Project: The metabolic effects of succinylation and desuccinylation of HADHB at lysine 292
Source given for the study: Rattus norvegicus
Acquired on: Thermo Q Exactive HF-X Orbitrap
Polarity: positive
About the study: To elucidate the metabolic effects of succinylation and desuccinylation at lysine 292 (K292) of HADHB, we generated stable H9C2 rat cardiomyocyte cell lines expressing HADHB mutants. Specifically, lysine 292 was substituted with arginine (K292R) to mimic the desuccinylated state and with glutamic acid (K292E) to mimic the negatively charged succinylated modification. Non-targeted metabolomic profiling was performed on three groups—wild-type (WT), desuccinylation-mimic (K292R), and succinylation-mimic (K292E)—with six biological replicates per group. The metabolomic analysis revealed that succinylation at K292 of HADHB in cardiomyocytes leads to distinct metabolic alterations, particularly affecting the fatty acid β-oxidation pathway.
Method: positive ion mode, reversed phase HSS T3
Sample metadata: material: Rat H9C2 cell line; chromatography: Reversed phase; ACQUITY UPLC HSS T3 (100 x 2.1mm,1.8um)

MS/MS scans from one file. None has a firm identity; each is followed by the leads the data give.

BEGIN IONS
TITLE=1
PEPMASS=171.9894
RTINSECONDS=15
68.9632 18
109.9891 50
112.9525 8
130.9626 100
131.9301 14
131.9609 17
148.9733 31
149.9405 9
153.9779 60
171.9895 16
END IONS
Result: Reads as inorganic or metal-containing ion. (p = 0.80)

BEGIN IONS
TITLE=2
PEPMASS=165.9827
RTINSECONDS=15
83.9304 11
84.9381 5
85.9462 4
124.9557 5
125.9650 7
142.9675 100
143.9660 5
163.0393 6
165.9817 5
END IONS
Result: Reads as inorganic or metal-containing ion. (p = 0.80)

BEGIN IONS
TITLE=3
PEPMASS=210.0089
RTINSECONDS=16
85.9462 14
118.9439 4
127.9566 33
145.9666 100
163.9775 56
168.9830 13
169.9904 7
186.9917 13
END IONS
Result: Reads as inorganic or metal-containing ion. (p = 0.80)

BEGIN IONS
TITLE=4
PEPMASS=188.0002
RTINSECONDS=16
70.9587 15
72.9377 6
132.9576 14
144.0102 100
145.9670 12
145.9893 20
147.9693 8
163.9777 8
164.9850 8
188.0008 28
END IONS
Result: Probably not a sample metabolite as such: iron adduct ion, FeC6H9N2Na+. (p = 0.93)

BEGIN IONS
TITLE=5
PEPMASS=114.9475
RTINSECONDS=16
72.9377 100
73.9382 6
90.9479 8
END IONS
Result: Reads as inorganic or metal-containing ion. (p = 0.80)

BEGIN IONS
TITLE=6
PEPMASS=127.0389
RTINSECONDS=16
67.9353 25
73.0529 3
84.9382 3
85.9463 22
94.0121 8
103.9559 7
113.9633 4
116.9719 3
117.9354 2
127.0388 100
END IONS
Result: Ion formula C6H7O3+; adduct and structure open.

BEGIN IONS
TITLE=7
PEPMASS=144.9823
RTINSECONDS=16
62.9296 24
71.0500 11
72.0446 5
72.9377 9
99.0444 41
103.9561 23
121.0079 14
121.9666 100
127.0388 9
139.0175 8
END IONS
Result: Not annotated.

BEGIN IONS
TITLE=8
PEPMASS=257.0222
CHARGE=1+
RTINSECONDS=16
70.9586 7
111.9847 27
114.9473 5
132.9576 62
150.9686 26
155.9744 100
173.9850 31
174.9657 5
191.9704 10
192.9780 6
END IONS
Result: Reads as inorganic or metal-containing ion. (p = 0.80)

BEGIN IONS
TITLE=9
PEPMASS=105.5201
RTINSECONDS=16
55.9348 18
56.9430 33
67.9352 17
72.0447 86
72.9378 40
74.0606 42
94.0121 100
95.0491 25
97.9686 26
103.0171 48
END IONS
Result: Unknown.

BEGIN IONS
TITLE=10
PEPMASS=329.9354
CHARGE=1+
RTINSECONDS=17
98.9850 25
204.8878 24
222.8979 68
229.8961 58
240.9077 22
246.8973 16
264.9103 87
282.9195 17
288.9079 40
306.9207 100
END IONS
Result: Reads as inorganic or metal-containing ion. (p = 0.80)

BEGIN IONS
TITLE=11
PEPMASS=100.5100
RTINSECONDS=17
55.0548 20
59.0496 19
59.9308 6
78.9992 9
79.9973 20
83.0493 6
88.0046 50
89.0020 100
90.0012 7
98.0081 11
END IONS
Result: Unknown.

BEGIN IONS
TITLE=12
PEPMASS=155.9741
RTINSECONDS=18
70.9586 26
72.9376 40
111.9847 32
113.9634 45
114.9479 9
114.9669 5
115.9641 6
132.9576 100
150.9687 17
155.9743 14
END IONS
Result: Reads as inorganic or metal-containing ion. (p = 0.80)

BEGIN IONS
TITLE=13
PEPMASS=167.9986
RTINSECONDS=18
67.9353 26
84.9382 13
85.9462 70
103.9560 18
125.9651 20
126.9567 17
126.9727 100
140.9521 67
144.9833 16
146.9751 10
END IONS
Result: Reads as inorganic or metal-containing ion. (p = 0.80)

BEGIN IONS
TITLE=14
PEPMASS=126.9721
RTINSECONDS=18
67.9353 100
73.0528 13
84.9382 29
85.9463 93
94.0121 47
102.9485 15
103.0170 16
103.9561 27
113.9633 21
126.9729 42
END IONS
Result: Probably not a sample metabolite as such: chromium adduct ion, CrC2H5NO2+. (p = 0.79)

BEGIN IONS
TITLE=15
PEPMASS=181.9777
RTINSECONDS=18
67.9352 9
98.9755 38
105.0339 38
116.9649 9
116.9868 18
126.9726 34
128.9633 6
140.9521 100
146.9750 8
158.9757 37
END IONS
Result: Reads as inorganic or metal-containing ion. (p = 0.80)

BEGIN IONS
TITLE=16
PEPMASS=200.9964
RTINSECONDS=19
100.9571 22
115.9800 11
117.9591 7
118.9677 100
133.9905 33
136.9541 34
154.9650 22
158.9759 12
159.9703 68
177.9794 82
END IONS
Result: Reads as inorganic or metal-containing ion. (p = 0.80)

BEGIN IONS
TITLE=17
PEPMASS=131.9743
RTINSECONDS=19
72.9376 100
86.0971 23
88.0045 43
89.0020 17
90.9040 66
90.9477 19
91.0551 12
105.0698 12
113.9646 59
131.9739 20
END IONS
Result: Probably not a sample metabolite as such: iron adduct ion, FeC2H6NO2+. (p = 0.97)

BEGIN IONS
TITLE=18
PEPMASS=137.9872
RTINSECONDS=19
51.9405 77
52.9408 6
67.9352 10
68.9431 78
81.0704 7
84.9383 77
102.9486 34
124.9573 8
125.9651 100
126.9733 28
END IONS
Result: Reads as inorganic or metal-containing ion. (p = 0.80)

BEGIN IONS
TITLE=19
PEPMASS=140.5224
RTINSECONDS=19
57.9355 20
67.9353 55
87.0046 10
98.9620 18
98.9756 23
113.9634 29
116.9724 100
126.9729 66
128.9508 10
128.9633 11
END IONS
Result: Reads as inorganic or metal-containing ion. (p = 0.65)

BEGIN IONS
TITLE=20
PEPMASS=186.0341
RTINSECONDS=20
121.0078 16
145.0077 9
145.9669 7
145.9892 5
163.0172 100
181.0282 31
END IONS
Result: Reads as metal adduct ion. (p = 0.63)

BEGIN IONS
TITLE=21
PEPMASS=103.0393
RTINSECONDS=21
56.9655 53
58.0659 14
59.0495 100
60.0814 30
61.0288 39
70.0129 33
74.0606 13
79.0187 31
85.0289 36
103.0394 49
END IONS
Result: Tentative composition C4H7O3+. This spectrum alone may not be enough to confirm it.

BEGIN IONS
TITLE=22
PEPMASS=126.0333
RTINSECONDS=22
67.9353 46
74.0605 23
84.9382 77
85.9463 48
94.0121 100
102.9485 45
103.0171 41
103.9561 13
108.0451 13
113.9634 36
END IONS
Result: Low-mass fragments fit 74.0605 C3H8NO+.

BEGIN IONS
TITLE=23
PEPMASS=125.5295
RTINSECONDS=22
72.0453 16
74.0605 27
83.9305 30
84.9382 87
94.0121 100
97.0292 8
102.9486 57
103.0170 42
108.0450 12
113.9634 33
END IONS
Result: Unassigned.

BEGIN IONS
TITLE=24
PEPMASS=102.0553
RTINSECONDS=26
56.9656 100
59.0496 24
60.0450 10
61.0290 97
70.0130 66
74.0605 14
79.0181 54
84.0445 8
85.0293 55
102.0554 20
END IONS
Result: Tentative composition C4H8NO2+.

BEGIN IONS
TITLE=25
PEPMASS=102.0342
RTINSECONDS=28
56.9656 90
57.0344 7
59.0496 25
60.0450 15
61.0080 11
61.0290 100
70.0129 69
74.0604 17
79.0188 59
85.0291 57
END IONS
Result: Not annotated.

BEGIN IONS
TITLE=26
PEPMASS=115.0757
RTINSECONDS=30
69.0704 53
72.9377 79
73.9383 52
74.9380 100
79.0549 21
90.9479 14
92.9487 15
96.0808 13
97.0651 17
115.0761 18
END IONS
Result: Mass differences fit H2O to 97.0651, 2 H2O to 79.0549, CH2O2 to 69.0704. Low-mass fragments fit 97.0651 C6H9O+, 69.0704 C5H9+.

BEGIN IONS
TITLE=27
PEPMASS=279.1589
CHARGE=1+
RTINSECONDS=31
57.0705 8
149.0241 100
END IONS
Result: Tentatively Dibutyl phthalate, CCCCOC(=O)c1ccccc1C(=O)OCCCC or a related isomer (C16H22O4, [M+H]+). Likely class: Benzene and substituted derivatives. (p = 0.55).
Structure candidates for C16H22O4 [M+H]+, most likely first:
Dibutyl phthalate, CCCCOC(=O)c1ccccc1C(=O)OCCCC: 0.55
Diisobutyl phthalate, CC(C)COC(=O)c1ccccc1C(=O)OCC(C)C: 0.11
not listed: 0.34
Fragment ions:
m/z 149.0241 C8H5O3+
m/z 57.0705 C4H9+

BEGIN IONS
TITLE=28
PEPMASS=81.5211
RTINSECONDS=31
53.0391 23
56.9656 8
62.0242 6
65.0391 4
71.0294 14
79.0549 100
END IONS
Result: No confident match or formula.

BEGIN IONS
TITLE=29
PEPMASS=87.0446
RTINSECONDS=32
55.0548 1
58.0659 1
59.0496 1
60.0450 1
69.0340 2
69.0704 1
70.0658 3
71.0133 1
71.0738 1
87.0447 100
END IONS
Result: Mass differences fit H2O to 69.0340, CO to 59.0496. Low-mass fragments fit 71.0133 C3H3O2+, 69.0340 C4H5O+, 59.0496 C3H7O+, 55.0548 C4H7+.

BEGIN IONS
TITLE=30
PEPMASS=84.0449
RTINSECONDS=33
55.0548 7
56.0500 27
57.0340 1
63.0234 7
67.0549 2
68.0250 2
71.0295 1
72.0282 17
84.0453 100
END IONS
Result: C4H6NO+; most likely C4H5NO as [M+H]+. No structure assigned.

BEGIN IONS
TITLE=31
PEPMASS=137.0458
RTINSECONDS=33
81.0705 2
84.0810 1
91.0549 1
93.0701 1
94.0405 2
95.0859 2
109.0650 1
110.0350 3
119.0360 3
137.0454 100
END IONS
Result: Likely Hypoxanthine, Oc1ncnc2nc[nH]c12 (C5H4N4O, [M+H]+).

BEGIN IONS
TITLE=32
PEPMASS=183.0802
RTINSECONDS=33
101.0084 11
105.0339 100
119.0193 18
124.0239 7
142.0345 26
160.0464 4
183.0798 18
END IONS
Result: Tentatively Benzophenone, O=C(c1ccccc1)c1ccccc1 (C13H10O, [M+H]+). Likely class: Benzene and substituted derivatives. (p = 0.56).
Structure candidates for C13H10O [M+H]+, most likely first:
Benzophenone, O=C(c1ccccc1)c1ccccc1: 0.56
2-(3-phenylpropa-1,2-dienyl)furan, C(=Cc1ccccc1)=Cc1ccco1: 0.05
not listed: 0.39
Fragment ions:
m/z 183.0798 C13H11O+ precursor
m/z 105.0339 C7H5O+

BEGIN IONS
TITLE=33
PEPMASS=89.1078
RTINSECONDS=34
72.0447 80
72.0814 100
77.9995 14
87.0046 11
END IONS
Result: Mass differences fit NH3 to 72.0814. Low-mass fragments fit 72.0814 C4H10N+.

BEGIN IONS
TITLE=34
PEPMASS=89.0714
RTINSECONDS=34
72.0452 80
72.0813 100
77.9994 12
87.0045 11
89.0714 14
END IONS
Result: Mass differences fit NH3 to 72.0452.
